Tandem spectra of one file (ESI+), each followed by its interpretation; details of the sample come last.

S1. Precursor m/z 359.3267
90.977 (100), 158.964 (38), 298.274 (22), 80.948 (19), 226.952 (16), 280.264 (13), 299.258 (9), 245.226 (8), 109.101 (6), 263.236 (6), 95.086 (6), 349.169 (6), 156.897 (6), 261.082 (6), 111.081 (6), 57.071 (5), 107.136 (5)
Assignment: No confident formula. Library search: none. It comes off at 271 s.

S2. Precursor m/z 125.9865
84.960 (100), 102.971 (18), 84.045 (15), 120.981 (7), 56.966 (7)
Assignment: Reads as calcium adduct ion (CaC3H4NO2+). Confidence 0.65. It comes off at 282 s.

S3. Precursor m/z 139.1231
139.123 (100, precursor), 74.097 (32, C4H12N+ loss of C4H3N), 56.966 (16), 113.964 (15), 116.972 (9), 98.097 (8, C6H12N+ loss of C2H3N), 72.938 (6), 70.066 (6, C4H8N+ loss of C4H7N), 111.969 (6), 111.092 (6, C6H11N2+ loss of C2H4), 97.076 (5, C5H9N2+ loss of C3H6), 124.112 (4), 131.974 (3), 96.081 (3, C6H10N+ loss of C2H5N), 72.081 (3, C4H10N+ loss of C4H5N), 98.962 (2), 56.943 (2), 114.089 (2)
Assignment: Best ion formula, uncertain: C8H15N2+. The call may need more than this one scan. Confidence 0.78. It comes off at 279 s.
Possible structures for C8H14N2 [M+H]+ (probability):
  5-methyl-6-propyl-2,3-dihydropyrazine, CCCC1=NCCN=C1C 0.17
  other 0.83

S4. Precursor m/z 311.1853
209.117 (100, C12H17O3+), 237.112 (84, C13H17O4+ loss of C4H10O), 277.217 (78), 57.071 (36, C4H9+), 141.128 (29, C9H17O+), 193.159 (25, C13H21O+), 81.071 (24, C6H9+), 71.086 (22, C5H11+), 249.221 (21), 238.115 (20), 90.977 (17), 255.123 (17, C13H19O5+ loss of C4H8), 278.220 (16), 137.096 (16, C9H13O+), 248.900 (15), 119.086 (15, C9H11+), 210.121 (14), 93.071 (14, C7H9+)
Assignment: Likely formula C17H26O5 ([M+H]+, ion C17H27O5+). Confidence 0.82. It comes off at 274 s.

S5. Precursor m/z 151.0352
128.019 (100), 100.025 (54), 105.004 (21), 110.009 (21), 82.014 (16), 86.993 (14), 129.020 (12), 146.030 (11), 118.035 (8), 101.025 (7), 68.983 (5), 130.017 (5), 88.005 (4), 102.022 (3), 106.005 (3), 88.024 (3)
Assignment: Reads as magnesium adduct ion (MgC5H7N2O2+). Confidence 0.79. It comes off at 276 s.

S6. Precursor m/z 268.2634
71.086 (100, C5H11+), 99.081 (77, C6H11O+), 251.201 (67), 95.086 (52, C7H11+), 141.091 (48), 135.117 (43, C10H15+), 268.264 (42, precursor), 81.071 (37, C6H9+), 69.071 (29, C5H9+), 83.086 (29, C6H11+), 119.086 (28, C9H11+), 226.253 (22, C15H32N+ loss of C2H2O), 109.102 (22, C8H13+), 153.127 (20, C10H17O+), 60.045 (18, C2H6NO+), 252.203 (18), 67.055 (17, C5H7+), 55.055 (14, C4H7+)
Assignment: Best ion formula, uncertain: C17H34NO+. Confidence 0.85. It comes off at 282 s.

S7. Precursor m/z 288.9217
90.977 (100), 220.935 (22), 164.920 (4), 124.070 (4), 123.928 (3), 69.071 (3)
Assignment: Reads as inorganic or metal-containing ion. Confidence 0.80. It comes off at 270 s.

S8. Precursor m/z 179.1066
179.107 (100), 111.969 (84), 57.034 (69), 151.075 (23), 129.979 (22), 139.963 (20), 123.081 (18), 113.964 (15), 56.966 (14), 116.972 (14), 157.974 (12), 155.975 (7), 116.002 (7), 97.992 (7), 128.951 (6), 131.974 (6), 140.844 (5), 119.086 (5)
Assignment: Ion formula C11H15O2+; adduct and structure open. A better scan would help confirm this. It comes off at 270 s.

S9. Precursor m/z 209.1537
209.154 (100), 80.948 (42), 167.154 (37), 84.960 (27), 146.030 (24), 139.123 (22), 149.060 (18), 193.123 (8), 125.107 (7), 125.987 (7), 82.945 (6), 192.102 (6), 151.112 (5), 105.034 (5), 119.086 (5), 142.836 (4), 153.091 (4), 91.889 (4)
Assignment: Best ion formula, uncertain: C13H21O2+. A better scan would help confirm this. Much of the strong signal is not assigned to this ion. It comes off at 281 s.

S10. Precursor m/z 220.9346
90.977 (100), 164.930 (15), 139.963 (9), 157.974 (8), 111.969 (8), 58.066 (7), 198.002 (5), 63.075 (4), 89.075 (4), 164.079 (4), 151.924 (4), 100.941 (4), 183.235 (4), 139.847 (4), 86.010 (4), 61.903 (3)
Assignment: Reads as inorganic or metal-containing ion. Confidence 0.80. It comes off at 273 s.

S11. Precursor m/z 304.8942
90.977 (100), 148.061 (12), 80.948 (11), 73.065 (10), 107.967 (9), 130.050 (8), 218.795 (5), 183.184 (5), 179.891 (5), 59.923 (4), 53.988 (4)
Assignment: Reads as inorganic or metal-containing ion. A better scan would help confirm this. Confidence 0.76. It comes off at 274 s.

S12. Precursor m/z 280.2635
95.086 (100, C7H11+), 81.070 (96, C6H9+), 69.071 (70, C5H9+), 109.102 (69, C8H13+), 83.086 (57, C6H11+), 245.226 (52, C18H29+ loss of H2O + NH3), 263.237 (52, C18H31O+ loss of NH3), 67.055 (47, C5H7+), 97.102 (42, C7H13+), 280.263 (37, precursor), 133.101 (36, C10H13+), 55.055 (35, C4H7+), 123.117 (33, C9H15+), 121.101 (29, C9H13+), 57.071 (27, C4H9+), 82.945 (27), 71.086 (26, C5H11+), 119.086 (24, C9H11+)
Assignment: A weak lead: FA 18:2 amide, C18H33NO, [M+H]+. Confidence 0.66. It comes off at 275 s.

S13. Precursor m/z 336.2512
336.251 (100, precursor), 180.100 (40, C8H15NNaO2+), 194.115 (9, C9H17NNaO2+), 80.948 (5), 181.103 (3), 90.977 (3), 195.118 (2), 208.131 (1)
Assignment: Best ion formula, uncertain: C18H35NNaO3+. A better scan would help confirm this. Confidence 0.66. It comes off at 284 s.
Possible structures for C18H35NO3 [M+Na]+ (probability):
  N-palmitoylglycine, CCCCCCCCCCCCCCCC(=O)NCC(=O)O 0.10
  other 0.90

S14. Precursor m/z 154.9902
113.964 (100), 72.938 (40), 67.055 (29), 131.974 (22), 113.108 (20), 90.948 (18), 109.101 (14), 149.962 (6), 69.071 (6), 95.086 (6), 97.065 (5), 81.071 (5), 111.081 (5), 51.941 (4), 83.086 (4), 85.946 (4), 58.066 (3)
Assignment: Reads as iron adduct ion (FeC4H7N2O+). Confidence 0.94. It comes off at 285 s.

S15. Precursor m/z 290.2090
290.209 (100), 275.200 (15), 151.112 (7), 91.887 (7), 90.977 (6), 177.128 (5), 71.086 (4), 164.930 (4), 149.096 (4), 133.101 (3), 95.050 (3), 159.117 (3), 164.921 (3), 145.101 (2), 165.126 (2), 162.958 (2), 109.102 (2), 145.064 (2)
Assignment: Best ion formula, uncertain: C16H29NNaO2+. A better scan would help confirm this. It comes off at 283 s.

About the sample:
Mass spectrometer: Q Exactive
Study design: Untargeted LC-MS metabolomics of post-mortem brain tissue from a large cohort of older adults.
Run type: blank
Study: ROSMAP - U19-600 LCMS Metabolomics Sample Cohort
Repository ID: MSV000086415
